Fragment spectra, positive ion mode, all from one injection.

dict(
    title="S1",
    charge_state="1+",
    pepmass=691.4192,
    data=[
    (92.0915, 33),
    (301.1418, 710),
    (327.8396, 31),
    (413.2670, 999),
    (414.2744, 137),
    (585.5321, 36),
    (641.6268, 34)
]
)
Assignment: C40H60NaO8+; most likely C40H60O8 as [M+Na]+. No structure assigned. Estimated probability 0.83. Eluted at 304 s.
Assigned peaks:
m/z 301.1418 C16H22NaO4+
m/z 413.2670 C24H38NaO4+
m/z 414.2744 C24H39NaO4+•

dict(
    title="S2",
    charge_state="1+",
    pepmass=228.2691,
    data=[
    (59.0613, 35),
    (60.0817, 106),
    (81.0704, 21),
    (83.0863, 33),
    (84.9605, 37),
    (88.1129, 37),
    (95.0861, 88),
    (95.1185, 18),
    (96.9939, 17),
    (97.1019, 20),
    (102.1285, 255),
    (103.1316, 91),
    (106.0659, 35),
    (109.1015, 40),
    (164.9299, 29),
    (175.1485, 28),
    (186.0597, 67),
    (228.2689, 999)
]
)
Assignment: The ion is C15H34N+. Eluted at 306 s.

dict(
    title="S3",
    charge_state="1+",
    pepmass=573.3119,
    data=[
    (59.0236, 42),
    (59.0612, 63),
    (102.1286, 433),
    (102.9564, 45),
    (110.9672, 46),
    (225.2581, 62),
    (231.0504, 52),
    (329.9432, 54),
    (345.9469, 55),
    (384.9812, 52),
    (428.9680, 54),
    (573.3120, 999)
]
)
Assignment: Ion formula probably C34H47NaO4P+. This ion alone may not settle the call. Eluted at 317 s.

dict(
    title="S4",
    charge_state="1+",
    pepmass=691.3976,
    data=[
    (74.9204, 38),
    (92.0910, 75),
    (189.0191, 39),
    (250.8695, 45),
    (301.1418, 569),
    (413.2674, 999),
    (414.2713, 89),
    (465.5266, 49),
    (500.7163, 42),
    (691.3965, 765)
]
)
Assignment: Formula candidates: C38H60O9P+ 0.15. Eluted at 322 s.

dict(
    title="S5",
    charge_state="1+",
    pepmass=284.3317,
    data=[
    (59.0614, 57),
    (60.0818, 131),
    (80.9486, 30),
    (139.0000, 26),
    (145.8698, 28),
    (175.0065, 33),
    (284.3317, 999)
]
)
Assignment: The ion is C19H42N+. Eluted at 327 s.

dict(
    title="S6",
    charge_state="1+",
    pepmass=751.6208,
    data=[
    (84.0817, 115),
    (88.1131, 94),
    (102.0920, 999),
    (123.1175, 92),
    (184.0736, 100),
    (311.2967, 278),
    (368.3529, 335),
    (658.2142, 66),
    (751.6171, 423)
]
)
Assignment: Formula candidates: C44H83N2O7+ 0.30. By mass alone: 123.1175 C9H15+, 102.0920 C5H12NO+, 88.1131 C5H14N+, 84.0817 C5H10N+. Eluted at 331 s.

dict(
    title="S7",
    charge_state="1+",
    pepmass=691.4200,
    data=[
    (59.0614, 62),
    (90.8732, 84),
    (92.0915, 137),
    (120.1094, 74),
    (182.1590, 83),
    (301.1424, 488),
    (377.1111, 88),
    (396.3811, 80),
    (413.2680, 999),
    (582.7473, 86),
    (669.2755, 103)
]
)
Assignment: Formula candidates: C35H64O11P+ 0.18. Eluted at 365 s.

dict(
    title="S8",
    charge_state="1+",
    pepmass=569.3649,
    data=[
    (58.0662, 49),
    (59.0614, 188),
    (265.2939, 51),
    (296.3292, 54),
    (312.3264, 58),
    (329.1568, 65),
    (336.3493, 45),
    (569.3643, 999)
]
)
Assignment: The ion is C30H58KO5S+. This ion alone may not settle the call. Eluted at 375 s.

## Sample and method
Source: Homo sapiens
Material: plasma
Method: positive mode (ESI+)
Extract: chloroform/methanol (2:1)
Title: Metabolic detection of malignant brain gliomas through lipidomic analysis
